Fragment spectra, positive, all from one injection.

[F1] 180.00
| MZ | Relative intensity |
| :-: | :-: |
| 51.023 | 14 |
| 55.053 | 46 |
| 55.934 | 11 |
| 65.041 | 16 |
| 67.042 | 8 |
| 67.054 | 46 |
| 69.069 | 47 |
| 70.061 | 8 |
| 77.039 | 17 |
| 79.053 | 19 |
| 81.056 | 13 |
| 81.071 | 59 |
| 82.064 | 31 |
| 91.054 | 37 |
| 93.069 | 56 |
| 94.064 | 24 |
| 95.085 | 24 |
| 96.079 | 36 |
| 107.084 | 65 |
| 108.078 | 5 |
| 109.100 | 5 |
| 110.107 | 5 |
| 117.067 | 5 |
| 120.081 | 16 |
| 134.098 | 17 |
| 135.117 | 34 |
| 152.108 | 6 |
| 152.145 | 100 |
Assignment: Reads as inorganic or metal-containing ion. This scan alone may not settle the call. Estimated probability 0.78. It comes off at 11.0 min.

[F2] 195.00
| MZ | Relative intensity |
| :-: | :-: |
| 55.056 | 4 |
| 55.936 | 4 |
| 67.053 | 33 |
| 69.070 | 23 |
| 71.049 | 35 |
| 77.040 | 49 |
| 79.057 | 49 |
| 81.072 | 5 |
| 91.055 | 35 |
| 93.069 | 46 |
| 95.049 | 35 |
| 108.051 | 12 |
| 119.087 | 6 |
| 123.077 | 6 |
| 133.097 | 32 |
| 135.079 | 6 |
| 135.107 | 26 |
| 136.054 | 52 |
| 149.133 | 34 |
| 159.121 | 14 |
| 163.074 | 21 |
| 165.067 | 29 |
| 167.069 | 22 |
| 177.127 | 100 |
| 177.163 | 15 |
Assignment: Formula: undetermined. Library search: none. It comes off at 11.0 min.

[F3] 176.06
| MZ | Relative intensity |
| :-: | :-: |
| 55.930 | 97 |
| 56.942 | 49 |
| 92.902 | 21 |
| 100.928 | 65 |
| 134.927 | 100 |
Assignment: Reads as inorganic or metal-containing ion. This scan alone may not settle the call. Estimated probability 0.78. It comes off at 11.1 min.

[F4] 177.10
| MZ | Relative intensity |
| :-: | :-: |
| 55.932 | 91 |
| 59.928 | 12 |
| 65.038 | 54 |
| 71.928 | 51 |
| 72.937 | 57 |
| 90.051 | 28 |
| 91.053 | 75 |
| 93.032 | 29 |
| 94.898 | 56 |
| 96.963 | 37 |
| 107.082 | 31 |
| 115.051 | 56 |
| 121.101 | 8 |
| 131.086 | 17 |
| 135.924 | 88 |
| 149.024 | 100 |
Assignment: Fragments with one fitting formula: 121.101 C9H13+, 107.082 C3H11N2O2+, 65.038 C5H5+. Formula: undetermined. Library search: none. It comes off at 11.1 min.

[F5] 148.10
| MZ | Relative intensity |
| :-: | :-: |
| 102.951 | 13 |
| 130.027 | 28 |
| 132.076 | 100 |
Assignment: Reads as inorganic or metal-containing ion. This scan alone may not settle the call. Estimated probability 0.78. It comes off at 11.0 min.

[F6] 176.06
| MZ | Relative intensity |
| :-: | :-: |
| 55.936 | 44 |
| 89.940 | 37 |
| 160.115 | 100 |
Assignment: Reads as inorganic or metal-containing ion. This scan alone may not settle the call. Estimated probability 0.78. It comes off at 11.0 min.

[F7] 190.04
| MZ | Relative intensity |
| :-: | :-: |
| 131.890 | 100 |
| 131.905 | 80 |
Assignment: Reads as inorganic or metal-containing ion. This scan alone may not settle the call. Estimated probability 0.78. It comes off at 10.9 min.

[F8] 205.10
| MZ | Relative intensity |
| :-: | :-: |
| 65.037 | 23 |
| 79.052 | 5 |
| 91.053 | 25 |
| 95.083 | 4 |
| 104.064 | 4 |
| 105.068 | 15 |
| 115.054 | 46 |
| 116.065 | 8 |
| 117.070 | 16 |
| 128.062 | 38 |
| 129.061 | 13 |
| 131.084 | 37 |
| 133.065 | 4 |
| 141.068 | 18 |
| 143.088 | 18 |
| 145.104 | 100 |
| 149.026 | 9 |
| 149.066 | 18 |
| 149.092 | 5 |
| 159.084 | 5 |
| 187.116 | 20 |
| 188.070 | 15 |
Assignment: Reads as inorganic or metal-containing ion. This scan alone may not settle the call. Estimated probability 0.78. It comes off at 10.9 min.

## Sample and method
Species: Mus musculus
Instrument: ABI Sciex 5600 TripleTOF
Run details: genotype: wild type; material: serum; treatment: none (chow diet); chromatography: Reversed phase; ACQUITY UPLC BEH C18 (100 x 2.1mm,1.7um)
Data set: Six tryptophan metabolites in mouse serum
